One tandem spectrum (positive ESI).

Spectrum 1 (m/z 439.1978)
107.0791 6.2
177.1278 14.6 = C12H17O+
178.1267 7.6
207.0868 7.2 = C9H11N4O2+
219.0748 7.1 = C11H11N2O3+
263.1303 8.4 = C18H17NO+•
379.1763 16.8 = C21H23N4O3+ loss of C2H4O2
380.1722 8.3 = C22H24N2O4+•
437.1816 13.5
439.1968 100.0 = C23H27N4O5+ precursor
Ion formula probably C23H27N4O5+. tR 275 s.

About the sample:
Organism or sample type: Homo sapiens
MS platform: maXis impact HD
Preparation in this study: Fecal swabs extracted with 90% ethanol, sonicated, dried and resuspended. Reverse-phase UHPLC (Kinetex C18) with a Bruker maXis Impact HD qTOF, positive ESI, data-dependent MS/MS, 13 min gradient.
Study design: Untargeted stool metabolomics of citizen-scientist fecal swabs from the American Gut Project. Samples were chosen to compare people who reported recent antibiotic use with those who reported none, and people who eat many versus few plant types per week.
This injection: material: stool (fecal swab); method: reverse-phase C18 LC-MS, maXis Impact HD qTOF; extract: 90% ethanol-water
Study: American Gut Phase 1 - Metabolomics
Repository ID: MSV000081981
